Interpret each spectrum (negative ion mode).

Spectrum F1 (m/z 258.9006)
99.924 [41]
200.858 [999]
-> Likely inorganic or metal-containing ion. A better scan would help confirm this. Estimated probability 0.78. tR 4.7 min. Energy setting: 21.5.

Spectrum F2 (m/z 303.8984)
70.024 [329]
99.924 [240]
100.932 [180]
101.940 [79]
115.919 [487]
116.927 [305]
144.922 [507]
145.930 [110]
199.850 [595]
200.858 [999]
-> Likely inorganic or metal-containing ion. Estimated probability 0.80. tR 4.7 min. Energy setting: 21.5.

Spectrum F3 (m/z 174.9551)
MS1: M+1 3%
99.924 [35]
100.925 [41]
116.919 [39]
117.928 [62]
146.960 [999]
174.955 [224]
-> Likely inorganic or metal-containing ion. Estimated probability 0.80. tR 4.7 min. Energy setting: 21.5.

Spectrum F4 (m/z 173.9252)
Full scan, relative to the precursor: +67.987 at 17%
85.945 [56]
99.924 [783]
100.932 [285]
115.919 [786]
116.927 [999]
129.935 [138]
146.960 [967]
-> Likely inorganic or metal-containing ion. Estimated probability 0.80. tR 4.7 min. Energy setting: 21.5.

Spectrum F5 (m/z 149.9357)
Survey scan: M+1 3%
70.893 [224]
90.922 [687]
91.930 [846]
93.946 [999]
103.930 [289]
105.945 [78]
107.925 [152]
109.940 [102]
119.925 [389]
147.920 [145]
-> Likely inorganic or metal-containing ion. Estimated probability 0.80. tR 4.7 min. Energy setting: 21.5.

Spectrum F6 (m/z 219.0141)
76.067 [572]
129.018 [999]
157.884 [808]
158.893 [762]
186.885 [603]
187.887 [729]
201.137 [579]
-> Likely inorganic or metal-containing ion. Estimated probability 0.80. The spectrum may be mixed. tR 4.7 min. Energy setting: 21.5.

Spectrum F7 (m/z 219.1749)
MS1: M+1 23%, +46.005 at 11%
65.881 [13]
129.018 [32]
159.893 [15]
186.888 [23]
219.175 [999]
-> Ion formula probably C15H23O-. A better scan would help confirm this. tR 4.7 min. Energy setting: 21.5.

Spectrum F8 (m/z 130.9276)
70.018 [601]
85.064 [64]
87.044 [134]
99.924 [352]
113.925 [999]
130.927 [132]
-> Likely inorganic or metal-containing ion. Estimated probability 0.80. tR 4.7 min. Energy setting: 21.5.

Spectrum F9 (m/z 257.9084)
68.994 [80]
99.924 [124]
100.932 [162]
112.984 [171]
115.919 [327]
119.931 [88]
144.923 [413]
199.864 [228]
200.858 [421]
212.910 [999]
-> Likely inorganic or metal-containing ion. Estimated probability 0.80. tR 4.7 min. Energy setting: 21.5.

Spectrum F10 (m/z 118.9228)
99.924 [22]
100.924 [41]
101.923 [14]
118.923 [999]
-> Likely inorganic or metal-containing ion. Estimated probability 0.80. tR 4.7 min. Energy setting: 21.5.

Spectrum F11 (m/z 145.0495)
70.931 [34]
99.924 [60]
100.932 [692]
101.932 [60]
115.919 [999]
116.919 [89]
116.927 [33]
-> Likely inorganic or metal-containing ion. Estimated probability 0.80. The spectrum may be mixed. tR 4.7 min. Energy setting: 21.5.

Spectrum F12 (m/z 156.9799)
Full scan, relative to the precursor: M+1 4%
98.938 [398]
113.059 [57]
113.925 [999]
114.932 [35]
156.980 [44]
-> Likely inorganic or metal-containing ion. Estimated probability 0.80. tR 4.7 min. Energy setting: 21.5.

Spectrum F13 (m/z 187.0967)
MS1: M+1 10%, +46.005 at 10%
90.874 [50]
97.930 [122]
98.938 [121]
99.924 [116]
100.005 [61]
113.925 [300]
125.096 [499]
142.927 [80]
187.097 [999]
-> Likely inorganic or metal-containing ion. A better scan would help confirm this. Estimated probability 0.78. tR 4.7 min. Energy setting: 21.5.

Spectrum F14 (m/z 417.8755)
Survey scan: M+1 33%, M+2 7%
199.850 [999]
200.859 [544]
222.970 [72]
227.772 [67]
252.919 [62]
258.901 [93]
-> Likely inorganic or metal-containing ion. Estimated probability 0.80. tR 4.7 min. Energy setting: 21.5.

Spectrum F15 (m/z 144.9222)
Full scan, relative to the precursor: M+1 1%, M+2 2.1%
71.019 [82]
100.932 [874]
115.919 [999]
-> Likely inorganic or metal-containing ion. Estimated probability 0.80. tR 4.7 min. Energy setting: 21.5.

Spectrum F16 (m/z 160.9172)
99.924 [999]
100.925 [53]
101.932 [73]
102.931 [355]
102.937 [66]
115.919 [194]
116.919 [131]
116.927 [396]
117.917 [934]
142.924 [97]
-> Likely inorganic or metal-containing ion. Estimated probability 0.80. The spectrum may be mixed. tR 4.7 min. Energy setting: 21.5.

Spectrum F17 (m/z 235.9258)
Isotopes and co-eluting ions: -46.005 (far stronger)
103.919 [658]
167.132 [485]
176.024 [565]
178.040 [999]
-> Likely inorganic or metal-containing ion. A better scan would help confirm this. Estimated probability 0.78. tR 4.7 min. Energy setting: 21.5.

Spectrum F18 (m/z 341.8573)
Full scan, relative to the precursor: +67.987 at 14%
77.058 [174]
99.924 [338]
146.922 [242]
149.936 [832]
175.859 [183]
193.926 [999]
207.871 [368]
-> Likely inorganic or metal-containing ion. Estimated probability 0.80. tR 4.8 min. Energy setting: 21.5.

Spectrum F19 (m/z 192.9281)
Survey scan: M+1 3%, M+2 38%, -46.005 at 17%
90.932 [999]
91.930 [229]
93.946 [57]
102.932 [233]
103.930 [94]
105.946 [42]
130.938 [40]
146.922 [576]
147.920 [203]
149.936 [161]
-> Likely inorganic or metal-containing ion. Estimated probability 0.80. tR 4.8 min. Energy setting: 21.5.

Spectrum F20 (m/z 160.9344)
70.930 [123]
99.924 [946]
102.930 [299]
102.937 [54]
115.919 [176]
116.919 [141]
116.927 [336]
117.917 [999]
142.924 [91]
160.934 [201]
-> Likely inorganic or metal-containing ion. Estimated probability 0.80. The spectrum may be mixed. tR 4.8 min. Energy setting: 21.5.

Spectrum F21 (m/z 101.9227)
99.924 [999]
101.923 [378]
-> Likely inorganic or metal-containing ion. A better scan would help confirm this. Estimated probability 0.78. The spectrum may be mixed. tR 4.8 min. Energy setting: 21.5.

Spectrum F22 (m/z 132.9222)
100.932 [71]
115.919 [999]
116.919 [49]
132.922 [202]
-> Likely inorganic or metal-containing ion. A better scan would help confirm this. Estimated probability 0.78. tR 4.8 min. Energy setting: 21.5.

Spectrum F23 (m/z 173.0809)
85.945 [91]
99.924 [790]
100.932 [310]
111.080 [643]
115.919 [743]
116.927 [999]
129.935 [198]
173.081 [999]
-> Likely inorganic or metal-containing ion. Estimated probability 0.80. tR 4.8 min. Energy setting: 21.5.

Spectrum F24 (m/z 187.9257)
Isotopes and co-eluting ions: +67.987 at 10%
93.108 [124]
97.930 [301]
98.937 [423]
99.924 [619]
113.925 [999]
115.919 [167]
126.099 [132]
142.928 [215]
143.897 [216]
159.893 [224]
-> Likely inorganic or metal-containing ion. Estimated probability 0.80. tR 4.8 min. Energy setting: 21.5.

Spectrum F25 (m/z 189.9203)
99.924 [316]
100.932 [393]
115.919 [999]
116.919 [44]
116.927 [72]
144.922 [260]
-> Likely inorganic or metal-containing ion. Estimated probability 0.80. tR 4.8 min. Energy setting: 21.5.

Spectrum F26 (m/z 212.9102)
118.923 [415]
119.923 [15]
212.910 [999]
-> Likely inorganic or metal-containing ion. Estimated probability 0.80. tR 4.8 min. Energy setting: 21.5.

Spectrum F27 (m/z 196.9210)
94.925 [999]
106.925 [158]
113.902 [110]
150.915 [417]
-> Likely inorganic or metal-containing ion. A better scan would help confirm this. Estimated probability 0.78. tR 4.8 min. Energy setting: 21.5.

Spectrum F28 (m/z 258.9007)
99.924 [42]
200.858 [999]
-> Likely inorganic or metal-containing ion. A better scan would help confirm this. Estimated probability 0.78. tR 4.8 min. Energy setting: 21.5.

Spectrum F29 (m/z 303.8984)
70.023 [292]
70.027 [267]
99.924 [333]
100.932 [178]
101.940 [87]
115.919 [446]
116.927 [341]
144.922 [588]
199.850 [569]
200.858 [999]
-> Likely inorganic or metal-containing ion. Estimated probability 0.80. tR 4.8 min. Energy setting: 21.5.

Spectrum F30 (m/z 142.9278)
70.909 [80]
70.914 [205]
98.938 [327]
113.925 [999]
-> Likely inorganic or metal-containing ion. Estimated probability 0.80. tR 4.8 min. Energy setting: 21.5.

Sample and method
Organism or sample type: Solanum lycopersicum
MS platform: Thermo Q Exactive Plus Orbitrap
Sample metadata: material: roots; strain: Moneymaker; extract: isopropanol/chloroform/methanol lipid extraction; method: C30 reversed phase, negative mode; treatment: hypoxia (48 h waterlogging); chromatography: Reversed phase; Thermo Accucore C30 (150 x 2.1mm,2.6um)
Dataset: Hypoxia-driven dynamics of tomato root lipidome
